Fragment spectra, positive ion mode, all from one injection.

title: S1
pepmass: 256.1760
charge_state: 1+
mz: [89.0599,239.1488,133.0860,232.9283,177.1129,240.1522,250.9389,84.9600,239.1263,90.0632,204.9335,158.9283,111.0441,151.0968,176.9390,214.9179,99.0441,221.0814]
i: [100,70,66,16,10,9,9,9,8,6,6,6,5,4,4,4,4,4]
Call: [M+NH4]+ of C10H22O6; best candidate, uncertain: pentaethylene glycol, OCCOCCOCCOCCOCCO. Likely class: Organooxygen compounds. Estimated probability 0.64. It comes off at 1.2 min.
Ranked candidates for C10H22O6 [M+NH4]+: 0.64 pentaethylene glycol, OCCOCCOCCOCCOCCO; 0.36 something else
Peak formulas, by exact mass: 89.0599 C4H9O2+; 99.0441 C5H7O2+; 111.0441 C6H7O2+; 133.0860 C6H13O3+; 151.0968 C6H15O4+; 177.1129 C8H17O4+ (loss of C2H9NO2); 239.1488 C10H23O6+ (loss of NH3)

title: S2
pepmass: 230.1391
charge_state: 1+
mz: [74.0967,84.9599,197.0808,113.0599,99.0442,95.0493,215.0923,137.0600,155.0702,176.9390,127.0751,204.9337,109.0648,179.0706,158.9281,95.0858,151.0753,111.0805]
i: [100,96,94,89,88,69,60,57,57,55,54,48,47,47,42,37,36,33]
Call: Ion formula probably C11H20NO4+. Estimated probability 0.61. It comes off at 1.2 min.
Peak formulas, by exact mass: 74.0967 C4H12N+; 95.0493 C6H7O+; 95.0858 C7H11+; 99.0442 C5H7O2+; 109.0648 C7H9O+; 111.0805 C7H11O+; 113.0599 C6H9O2+; 127.0751 C7H11O2+; 137.0600 C8H9O2+ (loss of C3H11NO2); 151.0753 C9H11O2+ (loss of C2H9NO2); 155.0702 C8H11O3+ (loss of C3H9NO)

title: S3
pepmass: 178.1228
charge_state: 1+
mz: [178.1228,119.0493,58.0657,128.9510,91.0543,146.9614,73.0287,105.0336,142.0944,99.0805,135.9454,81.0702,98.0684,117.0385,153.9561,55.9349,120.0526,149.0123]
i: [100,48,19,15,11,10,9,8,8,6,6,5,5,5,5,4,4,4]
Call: Ion C11H16NO+, likely [M]+ of C11H16NO; structure open. Estimated probability 0.80. It comes off at 1.3 min.
Ranked candidates for C11H16NO [M]+: 0.50 trimethyl(phenacyl)azanium, C[N+](C)(C)CC(=O)c1ccccc1; 0.50 something else
Peak formulas, by exact mass: 58.0657 C3H8N+; 81.0702 C6H9+ (loss of C5H7NO); 91.0543 C7H7+ (loss of C4H9NO); 99.0805 C6H11O+ (loss of C5H5N); 105.0336 C7H5O+ (loss of C4H11N); 119.0493 C8H7O+ (loss of C3H9N); 178.1228 C11H16NO+ (precursor)

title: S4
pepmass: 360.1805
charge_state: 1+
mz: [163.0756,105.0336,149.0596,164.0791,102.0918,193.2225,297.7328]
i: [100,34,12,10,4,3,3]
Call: [M+NH4]+ of C20H22O5; best candidate, uncertain: Di(propylene glycol) dibenzoate, CC(COCC(C)OC(=O)c1ccccc1)OC(=O)c1ccccc1. Likely class: Benzene and substituted derivatives. Estimated probability 0.62. It comes off at 1.3 min.
Ranked candidates for C20H22O5 [M+NH4]+: 0.62 Di(propylene glycol) dibenzoate, CC(COCC(C)OC(=O)c1ccccc1)OC(=O)c1ccccc1; 0.14 2-(2-benzoyloxypropoxy)propyl benzoate, CC(COC(=O)c1ccccc1)OCC(C)OC(=O)c1ccccc1; 0.06 2-(1-benzoyloxypropan-2-yloxy)propyl benzoate, CC(COC(=O)c1ccccc1)OC(C)COC(=O)c1ccccc1; 0.04 3-(3-benzoyloxypropoxy)propyl benzoate, O=C(OCCCOCCCOC(=O)c1ccccc1)c1ccccc1; 0.14 something else
Peak formulas, by exact mass: 105.0336 C7H5O+; 149.0596 C9H9O2+; 163.0756 C10H11O2+

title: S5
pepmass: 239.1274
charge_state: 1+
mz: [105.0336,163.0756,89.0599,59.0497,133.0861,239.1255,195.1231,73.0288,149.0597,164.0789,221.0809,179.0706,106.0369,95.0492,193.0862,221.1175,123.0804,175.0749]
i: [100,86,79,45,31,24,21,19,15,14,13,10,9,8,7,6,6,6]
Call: Ion C13H19O4+, likely [M+H]+ of C13H18O4; structure open. A better scan would help confirm this. Estimated probability 0.83. It comes off at 1.3 min.
Peak formulas, by exact mass: 59.0497 C3H7O+; 73.0288 C3H5O2+; 89.0599 C4H9O2+; 95.0492 C6H7O+; 105.0336 C7H5O+; 123.0804 C8H11O+; 133.0861 C6H13O3+; 149.0597 C9H9O2+ (loss of C4H10O2); 163.0756 C10H11O2+ (loss of C3H8O2); 175.0749 C11H11O2+ (loss of C2H8O2); 179.0706 C10H11O3+ (loss of C3H8O); 193.0862 C11H13O3+ (loss of C2H6O); 221.1175 C13H17O3+ (loss of H2O); 239.1255 C13H19O4+ (precursor)

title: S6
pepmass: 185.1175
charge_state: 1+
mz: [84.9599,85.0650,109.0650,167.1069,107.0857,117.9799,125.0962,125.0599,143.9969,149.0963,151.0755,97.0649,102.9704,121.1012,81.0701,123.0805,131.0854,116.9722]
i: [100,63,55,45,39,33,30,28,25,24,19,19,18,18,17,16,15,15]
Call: Ion C10H17O3+, likely [M+H]+ of C10H16O3; structure open. Estimated probability 0.84. It comes off at 1.3 min.
Peak formulas, by exact mass: 81.0701 C6H9+; 85.0650 C5H9O+; 97.0649 C6H9O+ (loss of C4H8O2); 107.0857 C8H11+ (loss of C2H6O3); 109.0650 C7H9O+ (loss of C3H8O2); 121.1012 C9H13+ (loss of CH2O2 + H2O); 123.0805 C8H11O+ (loss of C2H6O2); 125.0599 C7H9O2+ (loss of C3H8O); 125.0962 C8H13O+ (loss of C2H4O2); 131.0854 C10H11+ (loss of 3 H2O); 149.0963 C10H13O+ (loss of 2 H2O); 151.0755 C9H11O2+ (loss of CH6O); 167.1069 C10H15O2+ (loss of H2O)

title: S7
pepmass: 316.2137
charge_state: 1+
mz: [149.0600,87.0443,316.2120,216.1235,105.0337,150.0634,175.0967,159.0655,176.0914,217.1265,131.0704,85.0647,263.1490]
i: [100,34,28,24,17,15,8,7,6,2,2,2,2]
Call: Ion C16H30NO5+, likely [M+H]+ of C16H29NO5; structure open. A better scan would help confirm this. Estimated probability 0.80. It comes off at 1.4 min.
Ranked candidates for C16H29NO5 [M+H]+: 0.35 COC(=O)CCC(=O)OCCN1C(C)(C)CC(O)CC1(C)C; 0.04 C=C(CC(=O)OC)OOCCN1C(C)(C)CC(O)CC1(C)C; 0.61 something else
Peak formulas, by exact mass: 87.0443 C4H7O2+; 105.0337 C7H5O+; 149.0600 C9H9O2+; 159.0655 C7H11O4+; 175.0967 C8H15O4+; 176.0914 C7H14NO4+; 216.1235 C10H18NO4+; 316.2120 C16H30NO5+ (precursor)

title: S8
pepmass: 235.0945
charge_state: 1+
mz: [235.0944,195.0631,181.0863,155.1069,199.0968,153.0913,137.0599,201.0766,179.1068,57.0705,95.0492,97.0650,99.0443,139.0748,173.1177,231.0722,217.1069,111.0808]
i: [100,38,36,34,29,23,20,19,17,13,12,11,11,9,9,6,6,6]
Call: Ion C11H16NaO4+, likely [M+Na]+ of C11H16O4; structure open. A better scan would help confirm this. Estimated probability 0.86. It comes off at 1.4 min.
Peak formulas, by exact mass: 57.0705 C4H9+; 95.0492 C6H7O+; 97.0650 C6H9O+; 99.0443 C5H7O2+; 111.0808 C7H11O+; 137.0599 C8H9O2+ (loss of C3H7NaO2); 139.0748 C8H11O2+ (loss of C3H5NaO2); 153.0913 C9H13O2+ (loss of C2H3NaO2); 155.1069 C9H15O2+ (loss of C2HNaO2); 181.0863 C10H13O3+ (loss of CH3NaO); 195.0631 C8H12NaO4+ (loss of C3H4); 199.0968 C10H15O4+ (loss of CHNa); 235.0944 C11H16NaO4+ (precursor)

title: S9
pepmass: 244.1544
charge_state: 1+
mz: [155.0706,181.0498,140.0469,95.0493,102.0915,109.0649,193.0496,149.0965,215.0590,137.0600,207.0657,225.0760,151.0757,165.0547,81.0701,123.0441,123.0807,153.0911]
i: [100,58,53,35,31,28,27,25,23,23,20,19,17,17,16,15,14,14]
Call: Ion formula probably C12H22NO4+. Estimated probability 0.81. It comes off at 1.4 min.
Peak formulas, by exact mass: 81.0701 C6H9+; 95.0493 C6H7O+; 109.0649 C7H9O+; 123.0441 C7H7O2+; 123.0807 C8H11O+; 140.0469 C7H8O3+•; 149.0965 C10H13O+ (loss of C2H9NO3); 151.0757 C9H11O2+ (loss of C3H11NO2); 153.0911 C9H13O2+ (loss of C3H9NO2); 155.0706 C8H11O3+ (loss of C4H11NO)

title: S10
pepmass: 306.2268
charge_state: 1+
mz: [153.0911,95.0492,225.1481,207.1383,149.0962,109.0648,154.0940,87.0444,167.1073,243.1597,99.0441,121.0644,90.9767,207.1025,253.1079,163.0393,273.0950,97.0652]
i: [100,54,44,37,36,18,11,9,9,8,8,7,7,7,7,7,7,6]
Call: Ion formula probably C15H32NO5+. Estimated probability 0.69. It comes off at 1.4 min.
Peak formulas, by exact mass: 87.0444 C4H7O2+; 95.0492 C6H7O+; 97.0652 C6H9O+; 99.0441 C5H7O2+; 109.0648 C7H9O+; 121.0644 C8H9O+; 149.0962 C10H13O+; 153.0911 C9H13O2+; 167.1073 C10H15O2+; 207.1383 C13H19O2+ (loss of C2H13NO3); 225.1481 C13H21O3+ (loss of C2H11NO2); 243.1597 C13H23O4+ (loss of C2H9NO)

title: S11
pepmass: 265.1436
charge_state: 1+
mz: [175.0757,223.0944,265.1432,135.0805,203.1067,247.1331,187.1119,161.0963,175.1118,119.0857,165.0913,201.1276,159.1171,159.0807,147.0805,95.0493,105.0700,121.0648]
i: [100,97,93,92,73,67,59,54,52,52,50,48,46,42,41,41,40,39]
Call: Ion C15H21O4+, likely [M+H]+ of C15H20O4; structure open. Estimated probability 0.83. It comes off at 1.5 min.
Peak formulas, by exact mass: 95.0493 C6H7O+; 105.0700 C8H9+; 119.0857 C9H11+; 121.0648 C8H9O+; 135.0805 C9H11O+; 147.0805 C10H11O+; 159.0807 C11H11O+; 159.1171 C12H15+; 161.0963 C11H13O+; 165.0913 C10H13O2+; 175.0757 C11H11O2+ (loss of C4H10O2); 175.1118 C12H15O+ (loss of C3H6O3); 187.1119 C13H15O+ (loss of C2H6O3); 201.1276 C14H17O+ (loss of CH2O2 + H2O); 203.1067 C13H15O2+ (loss of C2H6O2); 247.1331 C15H19O3+ (loss of H2O); 265.1432 C15H21O4+ (precursor)

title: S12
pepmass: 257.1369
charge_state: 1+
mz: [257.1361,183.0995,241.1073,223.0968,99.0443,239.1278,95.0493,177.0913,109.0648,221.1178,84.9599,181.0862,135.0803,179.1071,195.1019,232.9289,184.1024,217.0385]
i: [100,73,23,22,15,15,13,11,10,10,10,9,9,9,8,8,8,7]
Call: Low-mass fragments fit 99.0443 C5H7O2+, 95.0493 C6H7O+. It comes off at 1.6 min.

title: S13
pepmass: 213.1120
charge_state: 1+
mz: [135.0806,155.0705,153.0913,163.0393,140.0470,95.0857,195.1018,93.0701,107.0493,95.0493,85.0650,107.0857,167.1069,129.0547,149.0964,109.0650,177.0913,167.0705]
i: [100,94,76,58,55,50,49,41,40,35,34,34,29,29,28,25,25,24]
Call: The ion is C11H17O4+. A better scan would help confirm this. Estimated probability 0.98. It comes off at 1.6 min.
Peak formulas, by exact mass: 85.0650 C5H9O+; 93.0701 C7H9+; 95.0493 C6H7O+; 95.0857 C7H11+; 107.0493 C7H7O+; 107.0857 C8H11+; 109.0650 C7H9O+; 129.0547 C6H9O3+ (loss of C5H8O); 135.0806 C9H11O+ (loss of C2H6O3); 140.0470 C7H8O3+•; 149.0964 C10H13O+ (loss of CH2O2 + H2O); 153.0913 C9H13O2+ (loss of C2H4O2); 155.0705 C8H11O3+ (loss of C3H6O); 167.0705 C9H11O3+ (loss of C2H6O); 167.1069 C10H15O2+ (loss of CH2O2); 177.0913 C11H13O2+ (loss of 2 H2O); 195.1018 C11H15O3+ (loss of H2O)

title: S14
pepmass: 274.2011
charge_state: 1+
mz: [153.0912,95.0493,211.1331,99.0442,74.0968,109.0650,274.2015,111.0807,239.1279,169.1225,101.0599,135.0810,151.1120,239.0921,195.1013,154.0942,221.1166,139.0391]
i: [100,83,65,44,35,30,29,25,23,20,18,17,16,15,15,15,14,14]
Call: The ion is C14H28NO4+. A better scan would help confirm this. Estimated probability 0.95. It comes off at 1.7 min.
Peak formulas, by exact mass: 95.0493 C6H7O+; 99.0442 C5H7O2+; 101.0599 C5H9O2+; 109.0650 C7H9O+; 111.0807 C7H11O+; 135.0810 C9H11O+; 139.0391 C7H7O3+; 169.1225 C10H17O2+; 211.1331 C12H19O3+ (loss of C2H9NO); 274.2015 C14H28NO4+ (precursor)

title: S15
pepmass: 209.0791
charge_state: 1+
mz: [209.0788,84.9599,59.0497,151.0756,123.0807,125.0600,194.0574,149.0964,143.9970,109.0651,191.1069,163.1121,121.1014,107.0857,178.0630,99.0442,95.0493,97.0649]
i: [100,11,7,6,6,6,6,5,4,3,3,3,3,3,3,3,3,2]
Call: Ion formula probably C9H14NaO4+. A better scan would help confirm this. Estimated probability 0.73. It comes off at 1.7 min.
Peak formulas, by exact mass: 59.0497 C3H7O+; 95.0493 C6H7O+; 97.0649 C6H9O+; 99.0442 C5H7O2+; 107.0857 C8H11+; 109.0651 C7H9O+; 123.0807 C8H11O+ (loss of CH3NaO3); 125.0600 C7H9O2+ (loss of C2H5NaO2); 151.0756 C9H11O2+ (loss of H3NaO2); 209.0788 C9H14NaO4+ (precursor)

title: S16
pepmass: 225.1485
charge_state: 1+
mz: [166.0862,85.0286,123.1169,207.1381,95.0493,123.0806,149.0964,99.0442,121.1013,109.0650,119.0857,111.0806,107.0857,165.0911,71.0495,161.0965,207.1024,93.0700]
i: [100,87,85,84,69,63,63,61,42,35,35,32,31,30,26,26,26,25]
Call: Ion C13H21O3+, likely [M+H]+ of C13H20O3; structure open. Estimated probability 0.93. It comes off at 1.8 min.
Peak formulas, by exact mass: 71.0495 C4H7O+; 85.0286 C4H5O2+; 93.0700 C7H9+; 95.0493 C6H7O+; 99.0442 C5H7O2+; 107.0857 C8H11+; 109.0650 C7H9O+; 111.0806 C7H11O+; 119.0857 C9H11+; 121.1013 C9H13+; 123.0806 C8H11O+; 123.1169 C9H15+; 149.0964 C10H13O+ (loss of C3H8O2); 161.0965 C11H13O+ (loss of C2H8O2); 165.0911 C10H13O2+ (loss of C3H8O); 207.1381 C13H19O2+ (loss of H2O)

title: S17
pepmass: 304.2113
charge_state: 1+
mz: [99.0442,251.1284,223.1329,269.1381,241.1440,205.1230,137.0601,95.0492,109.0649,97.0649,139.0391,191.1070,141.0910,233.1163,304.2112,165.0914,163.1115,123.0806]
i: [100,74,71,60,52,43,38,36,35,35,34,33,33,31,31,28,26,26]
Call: Ion formula probably C15H30NO5+. This ion alone may not settle the call. Estimated probability 0.66. It comes off at 1.8 min.
Peak formulas, by exact mass: 95.0492 C6H7O+; 97.0649 C6H9O+; 99.0442 C5H7O2+; 109.0649 C7H9O+; 123.0806 C8H11O+; 137.0601 C8H9O2+; 139.0391 C7H7O3+; 141.0910 C8H13O2+; 163.1115 C11H15O+; 165.0914 C10H13O2+; 191.1070 C12H15O2+; 205.1230 C13H17O2+ (loss of C2H13NO3); 223.1329 C13H19O3+ (loss of C2H11NO2); 241.1440 C13H21O4+ (loss of C2H9NO); 304.2112 C15H30NO5+ (precursor)

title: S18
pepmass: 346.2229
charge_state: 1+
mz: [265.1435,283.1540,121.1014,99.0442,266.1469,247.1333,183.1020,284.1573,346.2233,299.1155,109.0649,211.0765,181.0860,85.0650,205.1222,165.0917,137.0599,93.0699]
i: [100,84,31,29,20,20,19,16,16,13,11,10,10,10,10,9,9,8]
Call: Ion formula probably C17H32NO6+. Estimated probability 0.59. It comes off at 1.8 min.
Peak formulas, by exact mass: 85.0650 C5H9O+; 93.0699 C7H9+; 99.0442 C5H7O2+; 109.0649 C7H9O+; 121.1014 C9H13+; 137.0599 C8H9O2+; 165.0917 C10H13O2+; 181.0860 C10H13O3+; 183.1020 C10H15O3+; 247.1333 C15H19O3+ (loss of C2H13NO3); 265.1435 C15H21O4+ (loss of C2H11NO2); 283.1540 C15H23O5+ (loss of C2H9NO); 346.2233 C17H32NO6+ (precursor)

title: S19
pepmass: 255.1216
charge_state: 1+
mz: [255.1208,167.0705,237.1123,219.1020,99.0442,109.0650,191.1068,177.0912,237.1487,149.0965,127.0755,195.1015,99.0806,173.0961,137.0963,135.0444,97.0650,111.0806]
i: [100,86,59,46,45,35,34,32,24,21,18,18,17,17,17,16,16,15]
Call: Candidate ion formulas, none certain: C13H19O5+ (score 0.87, explains 95%). Top candidate: [M+H]+ of C13H18O5. Assuming C13H19O5+: assigned ions: 237.1123 C13H17O4+, 219.1020 C13H15O3+, 195.1015 C11H15O3+, 191.1068 C12H15O2+, 177.0912 C11H13O2+, 173.0961 C12H13O+, 167.0705 C9H11O3+, 149.0965 C10H13O+, 137.0963 C9H13O+, 135.0444 C8H7O2+, 127.0755 C7H11O2+, 111.0806 C7H11O+, 109.0650 C7H9O+, 99.0806 C6H11O+, 99.0442 C5H7O2+, 97.0650 C6H9O+. Neutral losses: H2O to 237.1123, C2H4O2 to 195.1015, CH2O2 + H2O to 191.1068. It comes off at 1.8 min.

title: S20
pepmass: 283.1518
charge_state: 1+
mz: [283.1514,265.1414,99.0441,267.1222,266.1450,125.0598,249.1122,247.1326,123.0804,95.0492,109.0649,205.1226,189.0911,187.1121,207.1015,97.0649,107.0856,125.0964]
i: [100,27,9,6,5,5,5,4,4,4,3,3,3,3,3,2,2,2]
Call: Ion C13H24NaO5+, likely [M+Na]+ of C13H24O5; structure open. Estimated probability 0.79. It comes off at 2.0 min.
Peak formulas, by exact mass: 95.0492 C6H7O+; 97.0649 C6H9O+; 99.0441 C5H7O2+; 107.0856 C8H11+; 109.0649 C7H9O+; 123.0804 C8H11O+; 125.0598 C7H9O2+; 125.0964 C8H13O+; 187.1121 C13H15O+ (loss of H9NaO4); 205.1226 C13H17O2+ (loss of H7NaO3); 265.1414 C13H22NaO4+ (loss of H2O); 283.1514 C13H24NaO5+ (precursor)

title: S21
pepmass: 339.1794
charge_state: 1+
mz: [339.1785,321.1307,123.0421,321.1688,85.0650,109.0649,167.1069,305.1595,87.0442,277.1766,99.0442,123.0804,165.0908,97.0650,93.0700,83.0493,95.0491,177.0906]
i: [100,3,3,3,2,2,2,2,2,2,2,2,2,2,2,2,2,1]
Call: Ion formula probably C18H27O6+. A better scan would help confirm this. Estimated probability 0.77. It comes off at 2.0 min.
Peak formulas, by exact mass: 83.0493 C5H7O+; 85.0650 C5H9O+; 87.0442 C4H7O2+; 93.0700 C7H9+; 95.0491 C6H7O+; 97.0650 C6H9O+; 99.0442 C5H7O2+; 109.0649 C7H9O+; 123.0804 C8H11O+; 165.0908 C10H13O2+; 167.1069 C10H15O2+; 177.0906 C11H13O2+; 321.1688 C18H25O5+ (loss of H2O); 339.1785 C18H27O6+ (precursor)

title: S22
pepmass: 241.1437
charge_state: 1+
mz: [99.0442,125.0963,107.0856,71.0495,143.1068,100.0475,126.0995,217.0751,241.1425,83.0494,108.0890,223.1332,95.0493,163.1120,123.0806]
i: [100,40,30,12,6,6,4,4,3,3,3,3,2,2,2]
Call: Ion C13H21O4+, likely [M+H]+ of C13H20O4; structure open. Estimated probability 0.85. It comes off at 2.1 min.
Ranked candidates for C13H20O4 [M+H]+: 0.13 6,6-dimethylundecane-2,5,7,10-tetrone, CC(=O)CCC(=O)C(C)(C)C(=O)CCC(C)=O (in silico); 0.08 tridecane-2,5,9,12-tetrone, CC(=O)CCC(=O)CCCC(=O)CCC(C)=O; 0.03 CC12CCC3(OO1)C(C)(C)CCC(=O)C3(C)O2; 0.76 something else
Peak formulas, by exact mass: 71.0495 C4H7O+; 99.0442 C5H7O2+; 107.0856 C8H11+; 125.0963 C8H13O+; 143.1068 C8H15O2+ (loss of C5H6O2); 241.1425 C13H21O4+ (precursor)

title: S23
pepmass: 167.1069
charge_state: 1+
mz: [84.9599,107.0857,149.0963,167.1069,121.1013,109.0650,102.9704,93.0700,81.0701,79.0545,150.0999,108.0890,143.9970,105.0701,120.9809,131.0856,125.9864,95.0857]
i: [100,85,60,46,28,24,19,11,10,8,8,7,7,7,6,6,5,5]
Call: The ion is C10H15O2+. Estimated probability 1.00. It comes off at 2.1 min.
Peak formulas, by exact mass: 79.0545 C6H7+ (loss of C4H8O2); 81.0701 C6H9+ (loss of C4H6O2); 93.0700 C7H9+ (loss of C3H6O2); 95.0857 C7H11+ (loss of C3H4O2); 105.0701 C8H9+ (loss of C2H6O2); 107.0857 C8H11+ (loss of C2H4O2); 109.0650 C7H9O+ (loss of C3H6O); 121.1013 C9H13+ (loss of CH2O2); 131.0856 C10H11+ (loss of 2 H2O); 149.0963 C10H13O+ (loss of H2O); 167.1069 C10H15O2+ (precursor)

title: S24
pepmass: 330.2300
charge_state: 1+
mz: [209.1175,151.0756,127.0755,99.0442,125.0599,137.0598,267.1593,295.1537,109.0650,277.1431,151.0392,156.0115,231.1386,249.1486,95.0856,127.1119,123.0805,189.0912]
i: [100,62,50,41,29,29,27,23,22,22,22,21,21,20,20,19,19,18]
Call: Low-mass fragments fit 125.0599 C7H9O2+, 109.0650 C7H9O+, 99.0442 C5H7O2+, 95.0856 C7H11+. It comes off at 2.1 min.

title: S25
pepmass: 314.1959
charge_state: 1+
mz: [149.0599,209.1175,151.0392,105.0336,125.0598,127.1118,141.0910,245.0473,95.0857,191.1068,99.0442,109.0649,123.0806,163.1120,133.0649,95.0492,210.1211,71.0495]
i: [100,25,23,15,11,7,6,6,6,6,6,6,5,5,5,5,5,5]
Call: Ion formula probably C16H28NO5+. Estimated probability 0.58. It comes off at 2.1 min.
Ranked candidates for C16H24O5 [M+NH4]+: 0.08 2-[2-(2-propan-2-yloxyethoxy)ethoxy]ethyl benzoate, CC(C)OCCOCCOCCOC(=O)c1ccccc1; 0.03 2-[2-(2-propoxyethoxy)ethoxy]ethyl benzoate, CCCOCCOCCOCCOC(=O)c1ccccc1 (in silico); 0.89 something else
Peak formulas, by exact mass: 71.0495 C4H7O+; 95.0492 C6H7O+; 95.0857 C7H11+; 99.0442 C5H7O2+; 105.0336 C7H5O+; 109.0649 C7H9O+; 123.0806 C8H11O+; 125.0598 C7H9O2+; 127.1118 C8H15O+; 133.0649 C9H9O+; 141.0910 C8H13O2+; 149.0599 C9H9O2+; 151.0392 C8H7O3+; 163.1120 C11H15O+; 209.1175 C12H17O3+

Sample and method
Species: Homo sapiens
MS platform: Q Exactive
Extract: ethanol-water (9:1)
Time: day 6
Material: arm skin swab
Method: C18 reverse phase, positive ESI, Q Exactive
Keywords: SEED, untargeted metabolomics, fecal
Repository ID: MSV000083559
